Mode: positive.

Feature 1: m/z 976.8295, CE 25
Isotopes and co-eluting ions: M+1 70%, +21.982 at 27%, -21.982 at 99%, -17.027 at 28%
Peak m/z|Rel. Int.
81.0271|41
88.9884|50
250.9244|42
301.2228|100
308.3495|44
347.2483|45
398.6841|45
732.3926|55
Best ion formula, uncertain: C63H110NO6+. Some main peaks are unassigned, so the spectrum may be mixed. Retention 1345 s.

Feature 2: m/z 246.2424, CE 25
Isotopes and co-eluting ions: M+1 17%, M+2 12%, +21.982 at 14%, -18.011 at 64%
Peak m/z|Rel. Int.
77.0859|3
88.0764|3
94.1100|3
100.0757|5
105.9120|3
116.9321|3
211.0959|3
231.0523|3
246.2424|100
Best ion formula, uncertain: C14H32NO2+. Retention 1351 s.

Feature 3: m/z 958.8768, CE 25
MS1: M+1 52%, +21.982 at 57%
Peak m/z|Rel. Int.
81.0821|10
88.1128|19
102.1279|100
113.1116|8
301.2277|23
Best ion formula, uncertain: C61H116NO6+. Class: Glycerolipids. Retention 1353 s.

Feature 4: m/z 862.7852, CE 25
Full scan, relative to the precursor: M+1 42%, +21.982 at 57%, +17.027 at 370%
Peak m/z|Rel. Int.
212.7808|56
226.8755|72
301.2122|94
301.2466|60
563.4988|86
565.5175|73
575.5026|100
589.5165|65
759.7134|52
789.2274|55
Best ion formula, uncertain: C54H104NO6+. Some main peaks are unassigned, so the spectrum may be mixed. Retention 1361 s.

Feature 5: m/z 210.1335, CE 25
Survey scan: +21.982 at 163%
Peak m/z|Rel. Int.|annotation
81.0197|8|
88.0760|10|C4H10NO+
106.0862|71|C4H12NO2+
118.0866|9|C5H12NO2+ (loss of C3H8O3)
167.1544|40|
183.2117|8|
192.1012|13|
210.1330|100|C8H20NO5+ precursor
[M+H]+ of C8H19NO5; best candidate, uncertain: bis-tris, OCCN(CCO)C(CO)(CO)CO. Class: Organonitrogen compounds. Retention 1362 s.
Chance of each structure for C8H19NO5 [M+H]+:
  bis-tris, OCCN(CCO)C(CO)(CO)CO: 62%
  other: 38%

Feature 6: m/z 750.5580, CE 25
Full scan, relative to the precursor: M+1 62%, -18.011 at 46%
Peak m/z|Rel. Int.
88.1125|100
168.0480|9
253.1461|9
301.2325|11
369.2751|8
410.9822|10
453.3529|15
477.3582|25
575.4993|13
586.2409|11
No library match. No confident formula. By mass alone: 88.1125 C5H14N+. Retention 1362 s.

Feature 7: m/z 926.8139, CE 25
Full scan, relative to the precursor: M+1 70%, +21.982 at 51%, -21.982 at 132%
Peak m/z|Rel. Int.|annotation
81.0700|74|C6H9+
95.0859|77|C7H11+
109.1010|50|C8H13+
301.2222|100|
577.5115|65|
599.4992|61|
605.5516|47|C39H73O4+
627.5302|81|
629.5516|81|C41H73O4+
670.4880|53|
Composition C59H108NO6+; not identified further. Class: Glycerolipids. Retention 1364 s.

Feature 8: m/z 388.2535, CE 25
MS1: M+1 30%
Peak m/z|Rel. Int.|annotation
89.0603|98|C4H9O2+
110.9459|35|
133.0860|100|C6H13O3+
371.2297|33|C16H35O9+ (loss of NH3)
Likely Octaethylene glycol, OCCOCCOCCOCCOCCOCCOCCOCCO or a close isomer (C16H34O9, [M+NH4]+). Class: Organooxygen compounds. Retention 1365 s.
Chance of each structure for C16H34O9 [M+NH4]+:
  Octaethylene glycol, OCCOCCOCCOCCOCCOCCOCCOCCO: 30%
  other: 70%

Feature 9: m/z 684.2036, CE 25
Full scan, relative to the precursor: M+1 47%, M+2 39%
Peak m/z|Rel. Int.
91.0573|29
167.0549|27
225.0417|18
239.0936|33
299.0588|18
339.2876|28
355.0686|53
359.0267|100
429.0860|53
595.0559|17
Reads as siloxane background ion. Retention 1372 s.

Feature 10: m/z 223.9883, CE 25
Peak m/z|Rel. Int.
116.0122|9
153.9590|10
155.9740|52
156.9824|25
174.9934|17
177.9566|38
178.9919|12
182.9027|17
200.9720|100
Reads as inorganic or metal-containing ion. Retention 1375 s.

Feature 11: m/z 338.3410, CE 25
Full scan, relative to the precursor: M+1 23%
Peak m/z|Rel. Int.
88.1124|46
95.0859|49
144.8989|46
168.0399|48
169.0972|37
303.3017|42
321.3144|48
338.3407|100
Composition C22H44NO+; not identified further. Retention 1375 s.

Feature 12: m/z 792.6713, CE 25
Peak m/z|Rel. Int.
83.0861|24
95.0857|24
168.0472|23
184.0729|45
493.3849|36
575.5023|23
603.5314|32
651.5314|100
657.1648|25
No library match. No confident formula. By mass alone: 95.0857 C7H11+, 83.0861 C6H11+. The spectrum may be mixed. Retention 1380 s.

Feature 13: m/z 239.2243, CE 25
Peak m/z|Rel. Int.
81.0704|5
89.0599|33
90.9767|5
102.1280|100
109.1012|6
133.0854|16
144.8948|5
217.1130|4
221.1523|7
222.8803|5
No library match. No confident formula. By mass alone: 102.1280 C6H16N+. The spectrum may be mixed. Retention 1382 s.

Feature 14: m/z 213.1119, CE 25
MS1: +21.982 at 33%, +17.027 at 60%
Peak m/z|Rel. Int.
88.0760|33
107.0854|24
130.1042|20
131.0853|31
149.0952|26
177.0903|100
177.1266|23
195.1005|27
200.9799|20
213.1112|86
Best ion formula, uncertain: C11H17O4+. Retention 1383 s.

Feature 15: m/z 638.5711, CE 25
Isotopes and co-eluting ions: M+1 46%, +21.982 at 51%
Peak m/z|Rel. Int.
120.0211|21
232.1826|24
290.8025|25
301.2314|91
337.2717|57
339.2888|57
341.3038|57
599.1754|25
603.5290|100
Best ion formula, uncertain: C39H76NO5+. This scan alone may not settle the call. Retention 1387 s.

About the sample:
Acquired on: Thermo Q Exactive Plus Orbitrap
Run type: pooled QC
Method: positive mode, reversed phase C18
Sample: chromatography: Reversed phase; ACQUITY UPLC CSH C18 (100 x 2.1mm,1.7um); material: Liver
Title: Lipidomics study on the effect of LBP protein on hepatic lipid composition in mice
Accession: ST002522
